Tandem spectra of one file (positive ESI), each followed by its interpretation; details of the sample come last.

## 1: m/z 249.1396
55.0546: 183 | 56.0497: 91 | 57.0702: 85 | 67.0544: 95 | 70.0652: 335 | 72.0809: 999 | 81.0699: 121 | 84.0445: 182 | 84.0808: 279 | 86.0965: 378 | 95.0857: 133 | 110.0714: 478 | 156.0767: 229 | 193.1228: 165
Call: By mass alone: 95.0857 C7H11+, 86.0965 C5H12N+, 84.0808 C5H10N+, 84.0445 C4H6NO+, 81.0699 C6H9+, 72.0809 C4H10N+, 70.0652 C4H8N+, 67.0544 C5H7+, 57.0702 C4H9+, 56.0497 C3H6N+, 55.0546 C4H7+. Possible markers: 86.0965 (leucine or isoleucine immonium), 84.0808 (lysine or pipecolate immonium), 84.0445 (glutamate or glutamine fragment). Retention time: 1.9 min.

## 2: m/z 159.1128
55.9347: 243 | 60.0447: 198 = C2H6NO+ | 69.0700: 112 = C5H9+ | 70.0652: 154 = C4H8N+ | 72.0808: 222 = C4H10N+ | 84.0808: 999 = C5H10N+ | 86.0964: 711 = C5H12N+ | 113.0709: 136 = C5H9N2O+ | 114.0913: 141 = C6H12NO+ | 128.9507: 159 | 129.1021: 259 = C6H13N2O+ | 130.0862: 270 = C6H12NO2+ | 130.9817: 122 | 147.1127: 104
Call: Ion formula probably C7H15N2O2+. Retention time: 0.6 min.

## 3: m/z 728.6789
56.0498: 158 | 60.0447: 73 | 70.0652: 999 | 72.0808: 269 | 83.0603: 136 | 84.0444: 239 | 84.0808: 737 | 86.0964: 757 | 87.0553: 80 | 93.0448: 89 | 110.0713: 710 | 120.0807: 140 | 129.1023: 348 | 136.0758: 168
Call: By mass alone: 136.0758 C8H10NO+, 129.1023 C6H13N2O+, 120.0807 C8H10N+, 110.0713 C5H8N3+, 93.0448 C5H5N2+, 87.0553 C3H7N2O+, 86.0964 C5H12N+, 84.0808 C5H10N+, 84.0444 C4H6NO+, 83.0603 C4H7N2+, 72.0808 C4H10N+, 70.0652 C4H8N+, 60.0447 C2H6NO+, 56.0498 C3H6N+. Possible markers: 136.0758 (tyrosine immonium), 110.0713 (histidine immonium), 86.0964 (leucine or isoleucine immonium). Retention time: 6.1 min.

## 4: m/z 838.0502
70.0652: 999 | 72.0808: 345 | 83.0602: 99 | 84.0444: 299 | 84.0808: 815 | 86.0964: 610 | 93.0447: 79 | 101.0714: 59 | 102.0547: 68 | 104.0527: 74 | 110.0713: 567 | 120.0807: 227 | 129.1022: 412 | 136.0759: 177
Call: By mass alone: 136.0759 C8H10NO+, 129.1022 C6H13N2O+, 120.0807 C8H10N+, 110.0713 C5H8N3+, 102.0547 C4H8NO2+, 101.0714 C4H9N2O+, 93.0447 C5H5N2+, 86.0964 C5H12N+, 84.0808 C5H10N+, 84.0444 C4H6NO+, 83.0602 C4H7N2+, 72.0808 C4H10N+, 70.0652 C4H8N+. Possible markers: 136.0759 (tyrosine immonium), 120.0807 (phenylalanine immonium), 110.0713 (histidine immonium). Retention time: 6.2 min.

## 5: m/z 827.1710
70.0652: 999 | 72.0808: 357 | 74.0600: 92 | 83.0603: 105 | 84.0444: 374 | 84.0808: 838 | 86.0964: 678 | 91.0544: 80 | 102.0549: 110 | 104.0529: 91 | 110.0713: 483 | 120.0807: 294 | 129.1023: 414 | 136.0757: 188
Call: By mass alone: 136.0757 C8H10NO+, 129.1023 C6H13N2O+, 120.0807 C8H10N+, 110.0713 C5H8N3+, 102.0549 C4H8NO2+, 91.0544 C7H7+, 86.0964 C5H12N+, 84.0808 C5H10N+, 84.0444 C4H6NO+, 83.0603 C4H7N2+, 74.0600 C3H8NO+, 72.0808 C4H10N+, 70.0652 C4H8N+. Possible markers: 136.0757 (tyrosine immonium), 120.0807 (phenylalanine immonium), 110.0713 (histidine immonium). Retention time: 6.0 min.

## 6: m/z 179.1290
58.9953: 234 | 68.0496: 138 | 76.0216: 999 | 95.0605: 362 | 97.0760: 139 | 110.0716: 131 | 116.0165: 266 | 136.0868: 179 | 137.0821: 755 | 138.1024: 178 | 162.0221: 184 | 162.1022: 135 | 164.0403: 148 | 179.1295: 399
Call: Ion formula C9H15N4+; adduct and structure open. Retention time: 3.6 min.

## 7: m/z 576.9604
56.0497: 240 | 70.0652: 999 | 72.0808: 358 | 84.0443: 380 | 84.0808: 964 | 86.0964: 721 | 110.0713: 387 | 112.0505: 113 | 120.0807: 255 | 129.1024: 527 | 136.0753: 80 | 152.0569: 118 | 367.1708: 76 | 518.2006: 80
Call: By mass alone: 136.0753 C8H10NO+, 129.1024 C6H13N2O+, 120.0807 C8H10N+, 112.0505 C4H6N3O+, 110.0713 C5H8N3+, 86.0964 C5H12N+, 84.0808 C5H10N+, 84.0443 C4H6NO+, 72.0808 C4H10N+, 70.0652 C4H8N+, 56.0497 C3H6N+. Possible markers: 120.0807 (phenylalanine immonium), 110.0713 (histidine immonium), 86.0964 (leucine or isoleucine immonium). Retention time: 6.1 min.

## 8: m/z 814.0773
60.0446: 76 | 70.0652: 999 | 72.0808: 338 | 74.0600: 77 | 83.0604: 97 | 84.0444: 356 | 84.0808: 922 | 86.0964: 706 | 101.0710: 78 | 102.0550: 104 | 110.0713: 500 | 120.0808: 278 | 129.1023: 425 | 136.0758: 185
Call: By mass alone: 136.0758 C8H10NO+, 129.1023 C6H13N2O+, 120.0808 C8H10N+, 110.0713 C5H8N3+, 102.0550 C4H8NO2+, 101.0710 C4H9N2O+, 86.0964 C5H12N+, 84.0808 C5H10N+, 84.0444 C4H6NO+, 83.0604 C4H7N2+, 74.0600 C3H8NO+, 72.0808 C4H10N+, 70.0652 C4H8N+, 60.0446 C2H6NO+. Possible markers: 136.0758 (tyrosine immonium), 120.0808 (phenylalanine immonium), 110.0713 (histidine immonium). Retention time: 6.1 min.

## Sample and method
Instrument: Q Exactive
Sample: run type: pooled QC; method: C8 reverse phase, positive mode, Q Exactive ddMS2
Dataset: Mice GIMap Small-Intestine Positive
